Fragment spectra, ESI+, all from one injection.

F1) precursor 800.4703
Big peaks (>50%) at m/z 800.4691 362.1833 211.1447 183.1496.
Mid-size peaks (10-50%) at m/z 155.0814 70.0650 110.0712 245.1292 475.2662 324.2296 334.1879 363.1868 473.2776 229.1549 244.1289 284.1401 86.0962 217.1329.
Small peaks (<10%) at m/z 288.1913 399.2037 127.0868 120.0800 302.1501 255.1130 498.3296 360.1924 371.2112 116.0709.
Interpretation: Fragments with one fitting formula: 155.0814 C7H11N2O2+, 127.0868 C6H11N2O+, 116.0709 C5H10NO2+, 86.0962 C5H12N+, 70.0650 C4H8N+. Retention time: 6.4 min.

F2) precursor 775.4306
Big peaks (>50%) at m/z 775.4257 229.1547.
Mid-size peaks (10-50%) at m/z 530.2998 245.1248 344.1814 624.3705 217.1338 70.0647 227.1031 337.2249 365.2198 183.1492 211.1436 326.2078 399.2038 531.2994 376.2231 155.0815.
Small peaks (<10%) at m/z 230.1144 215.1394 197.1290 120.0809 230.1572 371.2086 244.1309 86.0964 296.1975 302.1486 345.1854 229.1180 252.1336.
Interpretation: Fragments with one fitting formula: 155.0815 C7H11N2O2+, 86.0964 C5H12N+, 70.0647 C4H8N+. Retention time: 6.4 min.

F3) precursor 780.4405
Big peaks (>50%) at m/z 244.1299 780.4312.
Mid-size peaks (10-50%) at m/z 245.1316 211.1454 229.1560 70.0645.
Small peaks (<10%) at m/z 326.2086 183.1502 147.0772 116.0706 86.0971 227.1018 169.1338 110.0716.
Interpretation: Fragments with one fitting formula: 116.0706 C5H10NO2+, 70.0645 C4H8N+. Retention time: 6.5 min.

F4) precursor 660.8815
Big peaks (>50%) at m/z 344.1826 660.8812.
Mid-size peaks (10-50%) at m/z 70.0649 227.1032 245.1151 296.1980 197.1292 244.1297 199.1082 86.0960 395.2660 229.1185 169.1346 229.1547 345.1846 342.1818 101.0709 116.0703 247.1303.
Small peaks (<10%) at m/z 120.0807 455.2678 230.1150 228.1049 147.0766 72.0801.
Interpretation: Fragments with one fitting formula: 116.0703 C5H10NO2+, 101.0709 C4H9N2O+, 86.0960 C5H12N+, 72.0801 C4H10N+, 70.0649 C4H8N+. Retention time: 6.5 min.

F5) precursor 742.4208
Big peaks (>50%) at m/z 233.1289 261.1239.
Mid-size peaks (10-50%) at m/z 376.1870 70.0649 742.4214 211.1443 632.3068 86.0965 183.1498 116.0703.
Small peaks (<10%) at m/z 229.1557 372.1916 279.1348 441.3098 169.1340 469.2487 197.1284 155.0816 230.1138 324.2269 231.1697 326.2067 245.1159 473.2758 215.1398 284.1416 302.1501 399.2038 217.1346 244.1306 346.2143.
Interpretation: Fragments with one fitting formula: 169.1340 C9H17N2O+, 155.0816 C7H11N2O2+, 116.0703 C5H10NO2+, 86.0965 C5H12N+, 70.0649 C4H8N+. Retention time: 6.5 min.

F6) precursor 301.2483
Big peaks (>50%) at m/z 301.2487 [precursor] 84.0807 [C5H10N+].
Mid-size peaks (10-50%) at m/z 129.1020 [C6H13N2O+] 130.0860 [C6H12NO2+] 147.1128 [C6H15N2O2+].
Small peaks (<10%) at m/z 85.1015 [C6H13+] 85.0835 283.2370 [C16H31N2O2+] 238.2169 [C15H28NO+] 95.0849 [C7H11+].
Interpretation: Tentatively Lys-C10:0, CCCCCCCCCC(=O)NC(CCCCN)C(=O)O (C16H32N2O3, [M+H]+). Class: Carboxylic acids and derivatives. Confidence 0.66. Retention time: 6.6 min.
Ranked candidates for C16H32N2O3 [M+H]+: Lys-C10:0, CCCCCCCCCC(=O)NC(CCCCN)C(=O)O 66%; not listed 34%

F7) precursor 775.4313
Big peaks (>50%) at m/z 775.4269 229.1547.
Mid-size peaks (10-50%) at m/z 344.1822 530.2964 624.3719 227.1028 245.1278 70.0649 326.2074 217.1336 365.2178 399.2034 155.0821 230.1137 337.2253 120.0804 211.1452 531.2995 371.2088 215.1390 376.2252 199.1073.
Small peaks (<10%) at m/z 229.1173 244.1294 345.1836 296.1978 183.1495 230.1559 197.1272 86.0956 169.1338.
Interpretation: Fragments with one fitting formula: 169.1338 C9H17N2O+, 86.0956 C5H12N+, 70.0649 C4H8N+. Retention time: 6.4 min.

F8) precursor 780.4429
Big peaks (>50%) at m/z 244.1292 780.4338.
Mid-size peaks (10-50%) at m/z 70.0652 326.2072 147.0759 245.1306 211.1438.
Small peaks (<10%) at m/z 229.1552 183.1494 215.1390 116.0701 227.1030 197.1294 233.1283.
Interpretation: Fragments with one fitting formula: 147.0759 C5H11N2O3+, 116.0701 C5H10NO2+, 70.0652 C4H8N+. Retention time: 6.5 min.

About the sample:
Organism: Burkholderia
MS platform: impact
Extract: solid-phase extraction
Medium: LB
Time: 48 h
Strain: Burkholderia cenocepacia K56-2
Study: Burkholderia trimethoprim LB
